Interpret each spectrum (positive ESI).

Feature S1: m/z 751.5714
VS (> 50 %) | 184.075 [C5H15NO4P+]
S (20–50 %) | 568.506
M (5–20 %) | 146.986 [C4H4O4P+] 185.077 186.080 692.503 [C40H71NO6P+ loss of C3H9N] 693.499 [C39H70N2O6P+ loss of C4H10]
W (≤ 5 %) | 97.106 111.119 117.073 124.998 133.099 163.148 164.012 165.164 281.111 294.318 392.287 423.283 502.336 547.460 569.509 569.547 587.525 606.564 610.526 613.536 707.499 747.491
Call: Best ion formula, uncertain: C43H80N2O6P+. This scan alone may not settle the call. (p = 0.69). It comes off at 7.5 min.

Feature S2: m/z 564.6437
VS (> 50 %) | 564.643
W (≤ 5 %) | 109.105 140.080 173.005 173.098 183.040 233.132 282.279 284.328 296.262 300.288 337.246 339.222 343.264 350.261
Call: Best ion formula, uncertain: C39H82N+. This scan alone may not settle the call. It comes off at 7.2 min.

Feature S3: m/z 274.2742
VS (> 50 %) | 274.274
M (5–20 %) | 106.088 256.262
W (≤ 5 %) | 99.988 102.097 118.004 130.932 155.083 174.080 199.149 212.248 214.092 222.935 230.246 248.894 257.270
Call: Likely formula C16H35NO2 ([M+H]+, ion C16H36NO2+). It comes off at 4.9 min.

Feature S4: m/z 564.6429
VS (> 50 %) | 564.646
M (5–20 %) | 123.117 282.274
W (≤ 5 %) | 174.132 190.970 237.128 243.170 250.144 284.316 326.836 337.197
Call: Best ion formula, uncertain: C39H82N+. It comes off at 6.9 min.

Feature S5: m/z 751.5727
VS (> 50 %) | 184.074 [C5H15NO4P+]
S (20–50 %) | 568.510 [C38H66NO2+]
M (5–20 %) | 146.988 185.078 569.511 606.543 692.493 693.486
W (≤ 5 %) | 110.111 125.006 138.058 162.081 164.016 164.114 164.935 173.079 180.129 182.088 184.043 236.015 267.249 338.820 340.346 361.274 423.066 570.503 587.543 609.447 613.528 614.591 653.496 694.461 751.562
Call: Likely formula C43H79N2O6P ([M+H]+, ion C43H80N2O6P+). (p = 0.75). It comes off at 7.1 min.

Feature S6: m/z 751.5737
VS (> 50 %) | 184.076 [C12H10NO+]
S (20–50 %) | 146.985 [C4H4O4P+] 568.508
M (5–20 %) | 126.060 128.076 163.151 184.120 185.080 186.077 189.131 204.083 [C15H10N+] 208.200 217.157 [C10H21N2O3+] 237.225 248.031 272.022 336.225 409.249 528.508 543.070 569.477 569.518 612.529 613.551 644.010 692.503 [C40H71NO6P+ loss of C3H9N] 709.484 711.510
Call: Likely formula C43H79N2O6P ([M+H]+, ion C43H80N2O6P+). Class: Sphingolipids. (p = 0.71). It comes off at 7.0 min.

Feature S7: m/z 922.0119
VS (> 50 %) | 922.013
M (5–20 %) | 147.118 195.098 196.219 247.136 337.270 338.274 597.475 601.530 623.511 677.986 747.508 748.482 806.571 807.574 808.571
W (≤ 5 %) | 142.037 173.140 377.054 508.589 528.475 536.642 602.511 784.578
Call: No annotation. It comes off at 7.4 min.

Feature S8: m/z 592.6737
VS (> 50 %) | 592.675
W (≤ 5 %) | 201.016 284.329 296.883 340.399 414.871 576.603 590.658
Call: Best ion formula, uncertain: C41H86N+. This scan alone may not settle the call. It comes off at 7.1 min.

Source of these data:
Instrument: impact
This injection: run type: blank
Title: Trachymyrmex septentrionalis fungus garden colonized with Trichoderma sp JKS1879 JKS1921 and JKS1884
